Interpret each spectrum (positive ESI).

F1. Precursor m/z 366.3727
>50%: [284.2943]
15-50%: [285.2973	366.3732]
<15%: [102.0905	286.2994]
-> [M+H]+ of C24H47NO; probably N-cyclohexyloctadecanamide, CCCCCCCCCCCCCCCCCC(=O)NC1CCCCC1 or a near isomer. RT 608 s.
Chance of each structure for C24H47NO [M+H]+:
N-cyclohexyloctadecanamide, CCCCCCCCCCCCCCCCCC(=O)NC1CCCCC1 0.78
something else 0.22
Peak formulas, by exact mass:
m/z 366.3732 C24H48NO+ (precursor)
m/z 284.2943 C18H38NO+

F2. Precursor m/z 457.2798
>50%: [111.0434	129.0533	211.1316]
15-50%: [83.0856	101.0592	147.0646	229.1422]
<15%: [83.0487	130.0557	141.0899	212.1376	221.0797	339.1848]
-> Ion formula probably C24H41O8+. RT 437 s.
Peak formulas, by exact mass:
m/z 229.1422 C12H21O4+
m/z 221.0797 C12H13O4+
m/z 211.1316 C12H19O3+
m/z 147.0646 C6H11O4+
m/z 141.0899 C8H13O2+
m/z 129.0533 C6H9O3+
m/z 111.0434 C6H7O2+
m/z 101.0592 C5H9O2+
m/z 83.0856 C6H11+
m/z 83.0487 C5H7O+

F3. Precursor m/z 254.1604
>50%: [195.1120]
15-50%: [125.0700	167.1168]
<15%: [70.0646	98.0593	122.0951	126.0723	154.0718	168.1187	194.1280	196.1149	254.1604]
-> Tentatively Verpacamide A, NC(N)=NCCCC1NC(=O)C2CCCN2C1=O or a related isomer (C11H19N5O2, [M+H]+). RT 24 s.
Chance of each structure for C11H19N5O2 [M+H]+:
Verpacamide A, NC(N)=NCCCC1NC(=O)C2CCCN2C1=O 0.68
something else 0.32
Peak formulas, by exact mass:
m/z 254.1604 C11H20N5O2+ (precursor)
m/z 195.1120 C10H15N2O2+
m/z 167.1168 C9H15N2O+
m/z 125.0700 C6H9N2O+
m/z 98.0593 C5H8NO+

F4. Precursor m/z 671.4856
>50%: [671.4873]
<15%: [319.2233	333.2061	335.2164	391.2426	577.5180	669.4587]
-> Ion formula probably C39H68NaO7+. RT 603 s.
Peak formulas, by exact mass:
m/z 671.4873 C39H68NaO7+ (precursor)
m/z 335.2164 C18H32NaO4+
m/z 333.2061 C20H29O4+

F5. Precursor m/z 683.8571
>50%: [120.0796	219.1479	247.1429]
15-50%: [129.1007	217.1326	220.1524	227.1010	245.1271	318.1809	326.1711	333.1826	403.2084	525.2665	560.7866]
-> Fragments with one fitting formula: 120.0796 C8H10N+. No confident formula. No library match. RT 270 s.

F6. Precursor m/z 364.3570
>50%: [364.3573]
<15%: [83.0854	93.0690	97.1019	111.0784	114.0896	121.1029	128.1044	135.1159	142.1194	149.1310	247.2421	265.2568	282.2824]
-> Composition C24H46NO+; not identified further. This scan alone may not settle the call. RT 580 s.

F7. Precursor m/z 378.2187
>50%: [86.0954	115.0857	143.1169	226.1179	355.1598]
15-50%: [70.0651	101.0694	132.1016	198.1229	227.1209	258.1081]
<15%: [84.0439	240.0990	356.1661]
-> Fragments with one fitting formula: 115.0857 C5H11N2O+, 101.0694 C4H9N2O+, 86.0954 C5H12N+, 84.0439 C4H6NO+, 70.0651 C4H8N+. No confident formula. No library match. RT 239 s.

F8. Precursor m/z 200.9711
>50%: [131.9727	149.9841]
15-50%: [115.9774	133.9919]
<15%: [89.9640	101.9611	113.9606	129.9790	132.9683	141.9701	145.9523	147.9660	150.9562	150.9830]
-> Reads as inorganic or metal-containing ion. RT 808 s.

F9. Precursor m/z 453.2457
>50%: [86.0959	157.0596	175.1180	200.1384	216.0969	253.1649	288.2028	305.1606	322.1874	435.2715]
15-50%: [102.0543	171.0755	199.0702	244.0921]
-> Fragments with one fitting formula: 102.0543 C4H8NO2+, 86.0959 C5H12N+. No confident formula. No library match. RT 242 s.

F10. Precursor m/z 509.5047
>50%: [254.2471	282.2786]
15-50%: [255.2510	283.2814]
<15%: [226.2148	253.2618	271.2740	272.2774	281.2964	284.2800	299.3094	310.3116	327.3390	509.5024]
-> Tentatively N-[2-(tetradecanoylamino)ethyl]hexadecanamide, CCCCCCCCCCCCCCCC(=O)NCCNC(=O)CCCCCCCCCCCCC or a related isomer (C32H64N2O2, [M+H]+). Likely class: Fatty Acyls. RT 669 s.
Chance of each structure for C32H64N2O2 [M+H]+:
N-[2-(tetradecanoylamino)ethyl]hexadecanamide, CCCCCCCCCCCCCCCC(=O)NCCNC(=O)CCCCCCCCCCCCC 0.50
something else 0.50
Peak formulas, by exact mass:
m/z 509.5024 C32H65N2O2+ (precursor)
m/z 282.2786 C18H36NO+
m/z 271.2740 C16H35N2O+
m/z 254.2471 C16H32NO+
m/z 253.2618 C16H33N2+
m/z 226.2148 C14H28NO+

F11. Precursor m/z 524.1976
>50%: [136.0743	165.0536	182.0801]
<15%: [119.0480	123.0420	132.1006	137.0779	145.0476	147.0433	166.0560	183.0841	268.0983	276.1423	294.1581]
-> Ion formula probably C21H34NO14+. Another ion of the same compound would help confirm this. RT 22 s.
Peak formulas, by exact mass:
m/z 276.1423 C12H22NO6+
m/z 182.0801 C9H12NO3+
m/z 165.0536 C9H9O3+
m/z 147.0433 C9H7O2+
m/z 136.0743 C8H10NO+
m/z 119.0480 C8H7O+

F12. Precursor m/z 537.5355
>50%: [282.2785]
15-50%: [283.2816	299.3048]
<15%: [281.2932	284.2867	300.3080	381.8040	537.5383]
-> Tentatively N-[2-(hexadecanoylamino)ethyl]hexadecanamide, CCCCCCCCCCCCCCCC(=O)NCCNC(=O)CCCCCCCCCCCCCCC or a related isomer (C34H68N2O2, [M+H]+). RT 718 s.
Chance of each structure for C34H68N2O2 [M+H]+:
N-[2-(hexadecanoylamino)ethyl]hexadecanamide, CCCCCCCCCCCCCCCC(=O)NCCNC(=O)CCCCCCCCCCCCCCC 0.68
something else 0.32
Peak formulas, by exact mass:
m/z 537.5383 C34H69N2O2+ (precursor)
m/z 299.3048 C18H39N2O+
m/z 282.2785 C18H36NO+
m/z 281.2932 C18H37N2+

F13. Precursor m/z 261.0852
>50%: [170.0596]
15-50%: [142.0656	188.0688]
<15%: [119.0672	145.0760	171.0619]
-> [M+H]+ of C13H12N2O4; best candidate, uncertain: O=C(O)C1Cc2c([nH]c3ccccc23)C(C(=O)O)N1. RT 109 s.
Chance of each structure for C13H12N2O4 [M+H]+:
O=C(O)C1Cc2c([nH]c3ccccc23)C(C(=O)O)N1 0.59
something else 0.41
Peak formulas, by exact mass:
m/z 188.0688 C11H10NO2+
m/z 170.0596 C11H8NO+
m/z 145.0760 C9H9N2+

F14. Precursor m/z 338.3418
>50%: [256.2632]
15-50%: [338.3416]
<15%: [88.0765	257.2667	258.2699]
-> [M+H]+ of C22H43NO; probably N-cyclohexylhexadecanamide, CCCCCCCCCCCCCCCC(=O)NC1CCCCC1 or a near isomer. Likely class: Fatty Acyls. RT 573 s.
Chance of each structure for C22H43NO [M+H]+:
N-cyclohexylhexadecanamide, CCCCCCCCCCCCCCCC(=O)NC1CCCCC1 0.75
something else 0.25
Peak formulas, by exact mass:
m/z 338.3416 C22H44NO+ (precursor)
m/z 256.2632 C16H34NO+

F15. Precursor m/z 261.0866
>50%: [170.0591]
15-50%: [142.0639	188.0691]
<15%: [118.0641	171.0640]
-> [M+H]+ of C13H12N2O4; best candidate, uncertain: O=C(O)C1Cc2c([nH]c3ccccc23)C(C(=O)O)N1. RT 92 s.
Chance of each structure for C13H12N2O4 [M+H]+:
O=C(O)C1Cc2c([nH]c3ccccc23)C(C(=O)O)N1 0.59
something else 0.41
Peak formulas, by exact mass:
m/z 188.0691 C11H10NO2+
m/z 170.0591 C11H8NO+
m/z 142.0639 C10H8N+

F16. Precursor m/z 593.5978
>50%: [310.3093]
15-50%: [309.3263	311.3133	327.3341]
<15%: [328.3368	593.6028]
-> [M+H]+ of C38H76N2O2; probably CCCCCCCCCCCCCCCCCC(=O)NCCNC(=O)CCCCCCCCCCCCCCCCC or a near isomer. Likely class: Fatty Acyls. RT 718 s.
Chance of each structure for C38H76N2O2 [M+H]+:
CCCCCCCCCCCCCCCCCC(=O)NCCNC(=O)CCCCCCCCCCCCCCCCC 0.75
something else 0.25
Peak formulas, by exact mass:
m/z 327.3341 C20H43N2O+
m/z 310.3093 C20H40NO+
m/z 309.3263 C20H41N2+

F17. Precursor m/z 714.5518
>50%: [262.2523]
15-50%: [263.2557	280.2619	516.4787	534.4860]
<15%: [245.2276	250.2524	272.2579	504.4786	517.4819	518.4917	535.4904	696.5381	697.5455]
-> Tentatively the lipid HexCer 34:2;O3 (C40H75NO9, [M+H]+). RT 596 s.
Peak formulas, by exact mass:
m/z 696.5381 C40H74NO8+
m/z 534.4860 C34H64NO3+
m/z 518.4917 C34H64NO2+
m/z 280.2619 C18H34NO+
m/z 272.2579 C16H34NO2+
m/z 262.2523 C18H32N+
m/z 250.2524 C17H32N+

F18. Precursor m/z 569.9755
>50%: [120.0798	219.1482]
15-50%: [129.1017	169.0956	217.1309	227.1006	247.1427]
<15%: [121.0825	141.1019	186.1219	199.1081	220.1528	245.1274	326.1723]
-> Fragments with one fitting formula: 141.1019 C7H13N2O+, 120.0798 C8H10N+. No confident formula. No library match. RT 258 s.

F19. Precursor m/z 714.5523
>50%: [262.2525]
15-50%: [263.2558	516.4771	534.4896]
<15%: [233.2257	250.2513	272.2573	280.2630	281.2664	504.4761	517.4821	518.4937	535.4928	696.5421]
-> Tentatively the lipid HexCer 34:2;O3 (C40H75NO9, [M+H]+). RT 595 s.
Peak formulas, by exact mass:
m/z 696.5421 C40H74NO8+
m/z 518.4937 C34H64NO2+
m/z 516.4771 C34H62NO2+
m/z 504.4761 C33H62NO2+
m/z 280.2630 C18H34NO+
m/z 272.2573 C16H34NO2+
m/z 262.2525 C18H32N+
m/z 250.2513 C17H32N+
m/z 233.2257 C17H29+

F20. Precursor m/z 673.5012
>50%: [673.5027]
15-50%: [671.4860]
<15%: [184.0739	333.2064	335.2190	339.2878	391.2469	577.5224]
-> Ion formula probably C39H70NaO7+. This scan alone may not settle the call. RT 624 s.

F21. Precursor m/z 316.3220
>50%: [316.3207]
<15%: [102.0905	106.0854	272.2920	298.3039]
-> Composition C19H42NO2+; not identified further. RT 405 s.
Peak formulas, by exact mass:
m/z 316.3207 C19H42NO2+ (precursor)
m/z 272.2920 C17H38NO+
m/z 106.0854 C4H12NO2+
m/z 102.0905 C5H12NO+

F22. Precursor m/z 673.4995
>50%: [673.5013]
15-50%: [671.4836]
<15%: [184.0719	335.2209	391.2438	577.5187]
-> Ion formula probably C39H70NaO7+. This scan alone may not settle the call. RT 616 s.
Peak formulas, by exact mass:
m/z 673.5013 C39H70NaO7+ (precursor)
m/z 577.5187 C37H69O4+
m/z 335.2209 C20H31O4+
m/z 184.0719 C9H12O4+•

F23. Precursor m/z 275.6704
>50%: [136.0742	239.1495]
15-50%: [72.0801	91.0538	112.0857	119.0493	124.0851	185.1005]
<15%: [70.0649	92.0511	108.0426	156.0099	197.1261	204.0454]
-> Fragments with one fitting formula: 72.0801 C4H10N+, 70.0649 C4H8N+. No confident formula. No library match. RT 193 s.

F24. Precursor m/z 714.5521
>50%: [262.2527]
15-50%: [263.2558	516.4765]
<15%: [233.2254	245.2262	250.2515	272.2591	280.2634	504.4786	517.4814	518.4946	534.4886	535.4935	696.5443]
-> Tentatively the lipid HexCer 34:2;O3 (C40H75NO9, [M+H]+). RT 599 s.
Peak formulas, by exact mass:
m/z 534.4886 C34H64NO3+
m/z 516.4765 C34H62NO2+
m/z 280.2634 C18H34NO+
m/z 262.2527 C18H32N+
m/z 250.2515 C17H32N+

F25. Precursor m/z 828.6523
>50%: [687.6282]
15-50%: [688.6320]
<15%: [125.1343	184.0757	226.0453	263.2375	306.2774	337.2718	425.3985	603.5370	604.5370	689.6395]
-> Composition C47H91NO8P+; not identified further. Likely class: Glycerophospholipids. This scan alone may not settle the call. RT 591 s.
Peak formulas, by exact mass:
m/z 689.6395 C45H85O4+
m/z 687.6282 C45H83O4+
m/z 337.2718 C21H37O3+
m/z 226.0453 C6H13NO6P+
m/z 184.0757 C12H10NO+

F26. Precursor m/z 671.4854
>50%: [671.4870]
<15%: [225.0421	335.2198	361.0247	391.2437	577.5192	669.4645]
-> Ion formula probably C39H68NaO7+. This scan alone may not settle the call. RT 601 s.

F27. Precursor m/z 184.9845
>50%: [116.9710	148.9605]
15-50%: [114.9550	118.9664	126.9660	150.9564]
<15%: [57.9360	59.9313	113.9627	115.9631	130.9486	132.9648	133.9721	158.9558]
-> Reads as inorganic or metal-containing ion. RT 794 s.

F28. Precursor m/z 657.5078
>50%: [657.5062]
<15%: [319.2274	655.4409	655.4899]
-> Ion formula probably C39H70NaO6+. This scan alone may not settle the call. RT 644 s.

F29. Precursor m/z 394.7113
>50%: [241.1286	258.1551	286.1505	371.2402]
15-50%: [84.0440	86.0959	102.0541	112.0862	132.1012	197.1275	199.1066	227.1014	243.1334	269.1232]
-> Fragments with one fitting formula: 102.0541 C4H8NO2+, 86.0959 C5H12N+, 84.0440 C4H6NO+. No confident formula. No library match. RT 201 s.

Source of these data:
Source given for the study: food metagenome
Instrument: maXis
Material: food and beverage
Method: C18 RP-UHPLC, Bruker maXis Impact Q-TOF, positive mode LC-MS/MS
Extract: ethanol
Title: Global Foodomics dataset 3500
Tags: food
